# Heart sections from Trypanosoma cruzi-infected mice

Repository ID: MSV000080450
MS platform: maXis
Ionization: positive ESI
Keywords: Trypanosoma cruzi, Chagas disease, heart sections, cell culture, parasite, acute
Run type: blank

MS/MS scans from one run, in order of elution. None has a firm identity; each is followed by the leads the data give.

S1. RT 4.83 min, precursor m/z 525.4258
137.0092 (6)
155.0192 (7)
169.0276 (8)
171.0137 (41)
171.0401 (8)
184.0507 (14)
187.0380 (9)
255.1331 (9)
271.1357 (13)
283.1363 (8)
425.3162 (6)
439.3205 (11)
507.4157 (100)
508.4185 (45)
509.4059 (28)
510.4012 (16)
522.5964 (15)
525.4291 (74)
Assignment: Neutral losses: H2O to 507.4157.

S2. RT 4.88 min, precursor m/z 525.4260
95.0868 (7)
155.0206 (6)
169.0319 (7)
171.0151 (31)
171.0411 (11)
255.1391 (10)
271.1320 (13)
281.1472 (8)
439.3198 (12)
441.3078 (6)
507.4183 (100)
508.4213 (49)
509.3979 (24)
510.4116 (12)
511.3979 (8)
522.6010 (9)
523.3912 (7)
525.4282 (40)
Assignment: Neutral losses: H2O to 507.4183. By mass alone: 95.0868 C7H11+.

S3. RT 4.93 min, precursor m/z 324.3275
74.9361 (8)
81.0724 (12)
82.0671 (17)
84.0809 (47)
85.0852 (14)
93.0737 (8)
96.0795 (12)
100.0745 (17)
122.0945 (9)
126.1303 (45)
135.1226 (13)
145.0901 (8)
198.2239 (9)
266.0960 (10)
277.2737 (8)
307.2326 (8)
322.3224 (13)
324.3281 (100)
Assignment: By mass alone: 84.0809 C5H10N+.

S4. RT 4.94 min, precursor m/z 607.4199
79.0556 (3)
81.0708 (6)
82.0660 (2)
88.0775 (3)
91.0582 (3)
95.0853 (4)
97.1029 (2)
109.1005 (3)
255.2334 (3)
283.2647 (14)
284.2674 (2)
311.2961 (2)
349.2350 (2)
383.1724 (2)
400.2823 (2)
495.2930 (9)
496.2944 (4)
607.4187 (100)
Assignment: By mass alone: 97.1029 C7H13+, 82.0660 C5H8N+, 81.0708 C6H9+, 79.0556 C6H7+.

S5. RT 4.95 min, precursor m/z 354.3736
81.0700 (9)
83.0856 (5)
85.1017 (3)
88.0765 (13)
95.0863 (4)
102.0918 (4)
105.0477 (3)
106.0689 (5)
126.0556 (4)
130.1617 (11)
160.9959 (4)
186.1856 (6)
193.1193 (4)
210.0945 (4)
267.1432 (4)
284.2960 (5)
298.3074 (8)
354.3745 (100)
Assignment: By mass alone: 95.0863 C7H11+, 88.0765 C4H10NO+, 85.1017 C6H13+, 83.0856 C6H11+.

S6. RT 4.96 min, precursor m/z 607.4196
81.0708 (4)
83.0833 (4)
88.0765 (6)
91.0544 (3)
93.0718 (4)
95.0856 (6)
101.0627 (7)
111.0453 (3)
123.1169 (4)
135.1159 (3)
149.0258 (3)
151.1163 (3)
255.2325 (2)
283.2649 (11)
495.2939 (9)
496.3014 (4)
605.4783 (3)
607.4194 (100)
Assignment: By mass alone: 88.0765 C4H10NO+, 81.0708 C6H9+.

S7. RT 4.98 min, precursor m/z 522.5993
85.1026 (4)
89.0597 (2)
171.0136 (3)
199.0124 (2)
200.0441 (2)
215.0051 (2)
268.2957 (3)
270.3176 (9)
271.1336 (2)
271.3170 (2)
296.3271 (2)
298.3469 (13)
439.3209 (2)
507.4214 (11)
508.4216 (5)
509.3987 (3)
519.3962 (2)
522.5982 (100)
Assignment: Best ion formula, uncertain: C36H76N+.

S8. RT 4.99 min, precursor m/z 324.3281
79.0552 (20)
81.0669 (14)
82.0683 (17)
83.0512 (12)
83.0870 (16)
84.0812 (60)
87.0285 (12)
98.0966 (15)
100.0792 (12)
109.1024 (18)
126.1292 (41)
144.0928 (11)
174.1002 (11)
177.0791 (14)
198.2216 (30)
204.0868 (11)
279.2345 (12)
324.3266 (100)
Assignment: Tentative formulas, best first: C21H42NO+, score 0.60. If right, neutral C21H41NO, [M+H]+. Assuming C21H42NO+: peaks explained: 198.2216 C13H28N+, 126.1292 C8H16N+, 109.1024 C8H13+, 98.0966 C6H12N+, 84.0812 C5H10N+, 83.0870 C6H11+, 79.0552 C6H7+.

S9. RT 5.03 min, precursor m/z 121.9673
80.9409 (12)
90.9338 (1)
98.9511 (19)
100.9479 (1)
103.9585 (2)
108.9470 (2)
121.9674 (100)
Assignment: Reads as inorganic or metal-containing ion. Estimated probability 0.80.

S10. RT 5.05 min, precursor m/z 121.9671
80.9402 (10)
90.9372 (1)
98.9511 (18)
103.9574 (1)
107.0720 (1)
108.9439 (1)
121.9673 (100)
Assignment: Reads as inorganic or metal-containing ion. Estimated probability 0.80.

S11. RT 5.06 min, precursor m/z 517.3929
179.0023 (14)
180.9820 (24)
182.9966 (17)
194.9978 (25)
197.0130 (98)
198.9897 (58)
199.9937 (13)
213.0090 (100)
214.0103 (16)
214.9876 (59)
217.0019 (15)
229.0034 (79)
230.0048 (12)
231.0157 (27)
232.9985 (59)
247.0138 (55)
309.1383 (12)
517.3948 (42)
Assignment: Unassigned.

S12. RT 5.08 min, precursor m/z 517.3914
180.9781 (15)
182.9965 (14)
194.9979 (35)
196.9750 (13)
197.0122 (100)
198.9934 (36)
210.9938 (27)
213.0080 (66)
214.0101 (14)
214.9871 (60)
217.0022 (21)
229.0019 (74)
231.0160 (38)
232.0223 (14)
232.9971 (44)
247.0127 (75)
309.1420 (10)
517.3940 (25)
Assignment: Not annotated.

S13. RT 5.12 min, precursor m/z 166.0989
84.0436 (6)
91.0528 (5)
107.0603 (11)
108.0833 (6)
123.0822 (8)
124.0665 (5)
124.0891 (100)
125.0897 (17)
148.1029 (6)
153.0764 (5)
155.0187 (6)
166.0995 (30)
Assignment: Composition C8H12N3O+; not identified further. A better scan would help confirm this.

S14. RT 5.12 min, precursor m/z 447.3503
81.0696 (9) C6H9+
85.1020 (14) C6H13+
93.0706 (7) C7H9+
95.0875 (9)
107.0608 (7)
121.0307 (30)
135.1173 (8) C10H15+
149.0239 (100) C8H5O3+
150.0251 (13)
167.0401 (15)
197.0130 (12)
213.0072 (9)
214.9859 (9)
216.9995 (8)
228.9970 (8)
231.0169 (8)
232.9938 (7)
444.4572 (8)
Assignment: Best ion formula, uncertain: C28H47O4+. Likely class: Benzene and substituted derivatives. Estimated probability 0.87.

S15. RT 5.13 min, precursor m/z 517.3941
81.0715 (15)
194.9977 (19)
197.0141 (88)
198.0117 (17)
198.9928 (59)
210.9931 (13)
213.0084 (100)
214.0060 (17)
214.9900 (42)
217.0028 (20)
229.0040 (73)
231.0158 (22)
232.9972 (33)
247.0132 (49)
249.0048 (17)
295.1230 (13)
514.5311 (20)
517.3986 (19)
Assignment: By mass alone: 81.0715 C6H9+.

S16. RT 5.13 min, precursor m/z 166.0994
83.0571 (9)
84.0452 (14) C4H6NO+ (loss of C4H6N2)
91.0564 (8)
95.0629 (4)
99.0837 (7)
116.9271 (5)
123.0767 (7)
124.0881 (100) C6H10N3+ (loss of C2H2O)
125.0919 (17)
142.9710 (6)
166.0973 (6) C8H12N3O+ precursor
Assignment: Likely formula C8H11N3O ([M+H]+, ion C8H12N3O+). A better scan would help confirm this. Estimated probability 0.81.
Candidates for C8H11N3O [M+H]+, with the chance of each: N-(2,5-dimethylpyrimidin-4-yl)acetamide, CC(=O)Nc1nc(C)ncc1C (in silico) (7%); CC(=O)Nc1cnc(C)nc1C (in silico) (3%); CC(=O)Nc1nc(C)cnc1C (in silico) (3%); not listed (87%)

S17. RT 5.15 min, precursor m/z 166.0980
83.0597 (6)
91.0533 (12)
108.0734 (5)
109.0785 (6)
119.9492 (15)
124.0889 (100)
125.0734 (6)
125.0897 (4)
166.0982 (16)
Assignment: Likely formula C8H11N3O ([M+H]+, ion C8H12N3O+).

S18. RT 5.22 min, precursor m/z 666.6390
83.0874 (5)
97.1011 (5) C7H13+
109.0999 (5) C8H13+
283.2635 (9) C18H35O2+
309.2805 (8) C20H37O2+
311.2954 (100) C20H39O2+
312.2991 (28)
666.6456 (12) C42H84NO4+ precursor
Assignment: Best ion formula, uncertain: C42H84NO4+. Estimated probability 0.64.
Candidates for C42H84NO4 [M]+, with the chance of each: dimethylbis[2-(octadecanoyloxy)ethyl]azanium, CCCCCCCCCCCCCCCCCC(=O)OCC[N+](C)(C)CCOC(=O)CCCCCCCCCCCCCCCCC (30%); not listed (70%)

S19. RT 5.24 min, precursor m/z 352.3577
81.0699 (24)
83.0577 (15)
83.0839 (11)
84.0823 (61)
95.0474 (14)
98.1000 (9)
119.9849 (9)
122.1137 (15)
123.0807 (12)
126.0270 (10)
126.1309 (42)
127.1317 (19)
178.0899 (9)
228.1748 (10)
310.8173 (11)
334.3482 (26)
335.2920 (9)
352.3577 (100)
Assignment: Best ion formula, uncertain: C23H46NO+.

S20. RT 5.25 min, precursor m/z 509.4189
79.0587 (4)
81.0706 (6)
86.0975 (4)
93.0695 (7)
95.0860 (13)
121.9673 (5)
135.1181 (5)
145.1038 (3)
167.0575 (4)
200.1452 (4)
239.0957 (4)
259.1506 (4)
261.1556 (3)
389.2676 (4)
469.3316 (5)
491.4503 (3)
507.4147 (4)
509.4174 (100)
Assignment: By mass alone: 135.1181 C10H15+, 95.0860 C7H11+, 86.0975 C5H12N+, 81.0706 C6H9+.

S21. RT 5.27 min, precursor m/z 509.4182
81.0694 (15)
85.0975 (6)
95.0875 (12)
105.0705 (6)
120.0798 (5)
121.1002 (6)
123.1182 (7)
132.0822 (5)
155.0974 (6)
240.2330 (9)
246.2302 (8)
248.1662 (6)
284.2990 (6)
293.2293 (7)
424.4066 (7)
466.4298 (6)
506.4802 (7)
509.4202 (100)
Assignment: By mass alone: 123.1182 C9H15+, 105.0705 C8H9+.

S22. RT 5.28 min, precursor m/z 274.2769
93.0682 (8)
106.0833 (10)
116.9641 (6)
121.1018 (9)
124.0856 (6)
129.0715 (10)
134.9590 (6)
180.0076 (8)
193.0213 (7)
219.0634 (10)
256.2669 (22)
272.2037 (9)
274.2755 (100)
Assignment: Best ion formula, uncertain: C16H36NO2+. A better scan would help confirm this.

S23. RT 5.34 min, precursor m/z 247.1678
83.0604 (6) C4H7N2+ (loss of C8H12N4)
107.0632 (16)
114.1292 (6) C7H16N+ (loss of C5H3N5)
121.0738 (7)
124.0882 (100) C6H10N3+ (loss of C6H9N3)
125.0881 (15)
130.0883 (6)
148.0856 (28) C8H10N3+ (loss of C4H9N3)
148.1149 (7)
165.1145 (28) C8H13N4+ (loss of C4H6N2)
172.1049 (4)
174.0675 (6)
177.1511 (5)
190.0882 (5)
193.1283 (5)
229.1700 (4)
232.1236 (6)
Assignment: Composition C12H19N6+; not identified further. A better scan would help confirm this. Estimated probability 0.95.

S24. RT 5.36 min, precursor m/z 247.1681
83.0602 (18) C4H7N2+ (loss of C8H12N4)
91.0539 (6) C7H7+ (loss of C5H12N6)
100.9473 (4)
107.0644 (15)
124.0876 (100) C6H10N3+ (loss of C6H9N3)
125.0882 (8)
148.0856 (16) C8H10N3+ (loss of C4H9N3)
Assignment: Composition C12H19N6+; not identified further. A better scan would help confirm this. Estimated probability 0.95.

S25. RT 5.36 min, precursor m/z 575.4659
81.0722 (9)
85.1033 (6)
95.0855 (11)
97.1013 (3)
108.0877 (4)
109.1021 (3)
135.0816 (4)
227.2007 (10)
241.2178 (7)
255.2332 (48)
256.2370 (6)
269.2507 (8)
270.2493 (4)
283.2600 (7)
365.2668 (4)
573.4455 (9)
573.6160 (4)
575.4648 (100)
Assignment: By mass alone: 109.1021 C8H13+, 97.1013 C7H13+.
